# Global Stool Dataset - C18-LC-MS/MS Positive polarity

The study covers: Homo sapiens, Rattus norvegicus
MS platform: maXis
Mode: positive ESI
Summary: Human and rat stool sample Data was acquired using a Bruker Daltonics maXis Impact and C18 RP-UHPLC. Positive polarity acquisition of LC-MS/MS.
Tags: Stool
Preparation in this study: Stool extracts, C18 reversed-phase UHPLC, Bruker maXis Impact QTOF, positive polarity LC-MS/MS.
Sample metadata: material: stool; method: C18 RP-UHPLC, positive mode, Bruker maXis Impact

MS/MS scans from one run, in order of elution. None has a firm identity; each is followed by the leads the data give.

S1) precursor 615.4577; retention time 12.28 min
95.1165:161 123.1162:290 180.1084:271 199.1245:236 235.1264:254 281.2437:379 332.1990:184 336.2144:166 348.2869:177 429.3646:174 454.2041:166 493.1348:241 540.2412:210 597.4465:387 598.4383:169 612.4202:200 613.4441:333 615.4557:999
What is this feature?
Ion formula probably C36H64NaO6+. A better scan would help confirm this.

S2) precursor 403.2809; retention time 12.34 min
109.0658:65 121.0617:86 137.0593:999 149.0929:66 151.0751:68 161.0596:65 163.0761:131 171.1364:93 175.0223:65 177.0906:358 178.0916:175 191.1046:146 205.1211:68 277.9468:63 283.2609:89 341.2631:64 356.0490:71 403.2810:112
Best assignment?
Formula candidates: C20H39N2O6+ (75% of fragment height).

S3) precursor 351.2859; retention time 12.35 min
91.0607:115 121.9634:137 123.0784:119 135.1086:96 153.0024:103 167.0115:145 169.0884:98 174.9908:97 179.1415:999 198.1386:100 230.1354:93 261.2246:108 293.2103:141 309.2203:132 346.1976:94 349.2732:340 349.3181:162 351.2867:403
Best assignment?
Ion C20H40NaO3+, likely [M+Na]+ of C20H40O3; structure open. Another ion of the same compound would help confirm this.
Peaks:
351.2867: precursor
293.2103: C16H30NaO3+

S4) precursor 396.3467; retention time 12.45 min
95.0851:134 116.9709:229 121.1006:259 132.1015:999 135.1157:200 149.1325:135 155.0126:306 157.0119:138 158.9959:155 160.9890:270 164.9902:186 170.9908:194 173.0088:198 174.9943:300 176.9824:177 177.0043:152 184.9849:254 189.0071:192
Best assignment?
Ion formula probably C24H46NO3+. Much of the strong signal is not assigned to this ion.

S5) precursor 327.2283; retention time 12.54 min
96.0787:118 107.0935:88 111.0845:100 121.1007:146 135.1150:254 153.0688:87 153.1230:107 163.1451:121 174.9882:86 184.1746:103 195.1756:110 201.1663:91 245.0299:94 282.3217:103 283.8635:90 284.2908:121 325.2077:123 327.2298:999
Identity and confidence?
Ion formula probably C20H32NaO2+. A better scan would help confirm this.

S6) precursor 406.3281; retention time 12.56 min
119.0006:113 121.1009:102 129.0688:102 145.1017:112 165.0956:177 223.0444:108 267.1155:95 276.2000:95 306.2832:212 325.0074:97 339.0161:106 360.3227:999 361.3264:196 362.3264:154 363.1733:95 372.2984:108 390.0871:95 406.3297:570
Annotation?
Ion formula probably C25H44NO3+. A better scan would help confirm this.
Peaks:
406.3297: precursor
360.3227: C24H42NO+
145.1017: C11H13+
129.0688: C10H9+
121.1009: C9H13+

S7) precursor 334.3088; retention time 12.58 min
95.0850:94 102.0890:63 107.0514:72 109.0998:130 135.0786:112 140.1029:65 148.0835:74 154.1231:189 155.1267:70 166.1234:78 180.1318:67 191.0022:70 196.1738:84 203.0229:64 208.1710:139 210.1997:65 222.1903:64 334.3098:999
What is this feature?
Ion formula probably C22H40NO+. A better scan would help confirm this.

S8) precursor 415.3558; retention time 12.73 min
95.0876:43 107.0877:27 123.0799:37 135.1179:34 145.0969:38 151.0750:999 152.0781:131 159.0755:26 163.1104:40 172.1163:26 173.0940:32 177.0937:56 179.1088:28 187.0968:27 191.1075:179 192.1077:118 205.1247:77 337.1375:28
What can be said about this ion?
Ion formula probably C28H47O2+. Another ion of the same compound would help confirm this.
Peaks:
191.1075: C12H15O2+
163.1104: C11H15O+
151.0750: C9H11O2+

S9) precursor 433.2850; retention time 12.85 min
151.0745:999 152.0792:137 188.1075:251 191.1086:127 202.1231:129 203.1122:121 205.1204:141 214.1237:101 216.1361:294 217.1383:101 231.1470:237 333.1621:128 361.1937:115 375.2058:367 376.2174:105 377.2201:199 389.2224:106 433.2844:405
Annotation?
Tentatively CCOc1ccc2c(c1)C(C)=CC(C)(C)N2c1cc(OCC)cc2c1NC(C)(C)C=C2C (C28H36N2O2, [M+H]+).
Ranked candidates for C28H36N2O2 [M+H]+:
CCOc1ccc2c(c1)C(C)=CC(C)(C)N2c1cc(OCC)cc2c1NC(C)(C)C=C2C, p=0.67
not listed, p=0.33
Peaks:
433.2844: precursor
389.2224: C25H29N2O2+
377.2201: C24H29N2O2+
375.2058: C24H27N2O2+
361.1937: C23H25N2O2+
333.1621: C21H21N2O2+
231.1470: C14H19N2O+
216.1361: C14H18NO+
214.1237: C14H16NO+
205.1204: C13H17O2+
202.1231: C13H16NO+
191.1086: C12H15O2+
188.1075: C12H14NO+
151.0745: C9H11O2+

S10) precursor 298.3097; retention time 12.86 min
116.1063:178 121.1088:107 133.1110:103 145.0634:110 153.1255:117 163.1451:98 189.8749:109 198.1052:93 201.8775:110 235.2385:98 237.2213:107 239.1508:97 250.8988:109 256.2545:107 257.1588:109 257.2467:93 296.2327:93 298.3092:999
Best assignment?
Ion formula probably C19H40NO+.

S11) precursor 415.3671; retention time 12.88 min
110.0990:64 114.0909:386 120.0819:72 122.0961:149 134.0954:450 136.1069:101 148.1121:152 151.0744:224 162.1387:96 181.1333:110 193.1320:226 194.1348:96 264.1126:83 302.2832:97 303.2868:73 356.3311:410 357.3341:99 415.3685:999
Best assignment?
Formula candidates: C27H47N2O+ (60% of fragment height).

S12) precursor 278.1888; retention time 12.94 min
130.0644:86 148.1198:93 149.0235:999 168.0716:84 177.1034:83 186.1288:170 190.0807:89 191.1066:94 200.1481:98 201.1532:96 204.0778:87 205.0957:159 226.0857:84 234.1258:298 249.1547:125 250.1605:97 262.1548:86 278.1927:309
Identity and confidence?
Ion formula probably C20H24N+. A better scan would help confirm this. Much of the strong signal is not assigned to this ion.

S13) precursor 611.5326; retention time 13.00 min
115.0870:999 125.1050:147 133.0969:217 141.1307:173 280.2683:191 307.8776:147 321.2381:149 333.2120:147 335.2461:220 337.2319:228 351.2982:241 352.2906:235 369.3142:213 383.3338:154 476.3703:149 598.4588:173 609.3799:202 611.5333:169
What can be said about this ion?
Ion formula C36H71N2O5+; adduct and structure open. A better scan would help confirm this.

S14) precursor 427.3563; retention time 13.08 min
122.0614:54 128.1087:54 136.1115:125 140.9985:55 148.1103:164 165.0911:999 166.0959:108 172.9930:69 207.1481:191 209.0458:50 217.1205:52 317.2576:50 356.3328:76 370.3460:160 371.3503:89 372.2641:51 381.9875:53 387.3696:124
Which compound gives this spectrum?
Ion formula probably C29H47O2+. A better scan would help confirm this.
Peaks:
217.1205: C14H17O2+
165.0911: C10H13O2+

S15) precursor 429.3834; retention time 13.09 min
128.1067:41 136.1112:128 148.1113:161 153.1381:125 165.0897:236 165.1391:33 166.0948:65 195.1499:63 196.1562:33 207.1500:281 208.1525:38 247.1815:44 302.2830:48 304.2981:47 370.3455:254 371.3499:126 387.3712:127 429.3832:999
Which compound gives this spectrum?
Ion formula probably C28H49N2O+.
Peaks:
429.3832: precursor
387.3712: C26H47N2+
370.3455: C26H44N+
304.2981: C21H38N+
302.2830: C21H36N+
247.1815: C15H23N2O+
207.1500: C12H19N2O+
195.1499: C11H19N2O+
165.1391: C10H17N2+
153.1381: C9H17N2+
148.1113: C10H14N+
136.1112: C9H14N+
128.1067: C7H14NO+

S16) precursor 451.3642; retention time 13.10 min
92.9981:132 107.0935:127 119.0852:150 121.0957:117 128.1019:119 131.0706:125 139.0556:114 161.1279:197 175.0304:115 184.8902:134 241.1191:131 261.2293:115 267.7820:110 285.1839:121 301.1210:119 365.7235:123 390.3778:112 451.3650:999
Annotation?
Ion formula probably C28H48N2NaO+. Another ion of the same compound would help confirm this.

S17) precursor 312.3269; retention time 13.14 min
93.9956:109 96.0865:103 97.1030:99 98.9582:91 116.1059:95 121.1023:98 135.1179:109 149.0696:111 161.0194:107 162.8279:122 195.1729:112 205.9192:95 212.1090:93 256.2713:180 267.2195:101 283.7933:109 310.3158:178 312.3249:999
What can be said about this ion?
Ion formula probably C20H42NO+. A better scan would help confirm this. Much of the strong signal is not assigned to this ion.

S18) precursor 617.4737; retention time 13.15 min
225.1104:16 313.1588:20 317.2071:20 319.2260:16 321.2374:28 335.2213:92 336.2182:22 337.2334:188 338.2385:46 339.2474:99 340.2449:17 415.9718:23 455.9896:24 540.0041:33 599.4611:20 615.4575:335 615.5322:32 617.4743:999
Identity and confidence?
Ion formula probably C36H66NaO6+. A better scan would help confirm this.

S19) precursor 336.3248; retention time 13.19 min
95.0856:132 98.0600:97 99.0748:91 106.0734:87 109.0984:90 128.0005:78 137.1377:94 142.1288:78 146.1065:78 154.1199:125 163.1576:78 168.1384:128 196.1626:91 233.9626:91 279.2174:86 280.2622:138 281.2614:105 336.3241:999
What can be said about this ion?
Ion formula probably C22H42NO+. A better scan would help confirm this.

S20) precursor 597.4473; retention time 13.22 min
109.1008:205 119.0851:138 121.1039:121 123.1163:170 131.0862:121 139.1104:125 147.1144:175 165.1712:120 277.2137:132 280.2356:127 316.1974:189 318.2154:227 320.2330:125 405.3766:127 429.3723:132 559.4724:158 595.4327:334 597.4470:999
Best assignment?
Formula candidates: C33H61N2O7+ (81% of fragment height).

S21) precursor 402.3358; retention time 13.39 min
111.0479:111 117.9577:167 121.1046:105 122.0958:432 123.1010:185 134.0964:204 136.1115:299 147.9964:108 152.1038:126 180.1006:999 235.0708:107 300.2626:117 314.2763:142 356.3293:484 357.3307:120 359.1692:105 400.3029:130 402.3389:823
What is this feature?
Ion formula probably C26H44NO2+. A better scan would help confirm this.
Peaks:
402.3389: precursor
356.3293: C25H42N+
180.1006: C10H14NO2+
136.1115: C9H14N+
134.0964: C9H12N+
122.0958: C8H12N+

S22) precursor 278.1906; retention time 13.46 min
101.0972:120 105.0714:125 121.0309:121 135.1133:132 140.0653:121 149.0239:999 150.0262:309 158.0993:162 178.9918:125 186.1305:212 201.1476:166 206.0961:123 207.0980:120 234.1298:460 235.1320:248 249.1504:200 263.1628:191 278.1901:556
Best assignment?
Ion formula probably C20H24N+. A better scan would help confirm this. Much of the strong signal is not assigned to this ion.

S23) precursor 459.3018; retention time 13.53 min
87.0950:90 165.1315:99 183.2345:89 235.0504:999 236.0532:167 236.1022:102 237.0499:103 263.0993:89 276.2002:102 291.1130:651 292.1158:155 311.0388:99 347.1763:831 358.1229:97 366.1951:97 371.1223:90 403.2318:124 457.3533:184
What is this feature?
Ion formula probably C28H40N2NaO2+. A better scan would help confirm this.

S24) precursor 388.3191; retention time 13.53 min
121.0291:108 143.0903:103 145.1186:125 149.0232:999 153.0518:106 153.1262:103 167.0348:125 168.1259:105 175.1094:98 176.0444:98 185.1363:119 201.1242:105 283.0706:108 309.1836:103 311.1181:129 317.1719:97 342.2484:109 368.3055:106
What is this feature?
Ion formula probably C25H42NO2+. A better scan would help confirm this. Much of the strong signal is not assigned to this ion.

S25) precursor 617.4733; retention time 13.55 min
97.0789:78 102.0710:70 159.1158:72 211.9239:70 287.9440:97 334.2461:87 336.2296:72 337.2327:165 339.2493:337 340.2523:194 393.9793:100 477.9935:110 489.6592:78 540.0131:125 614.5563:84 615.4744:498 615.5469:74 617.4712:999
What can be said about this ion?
Ion formula probably C36H66NaO6+. A better scan would help confirm this.
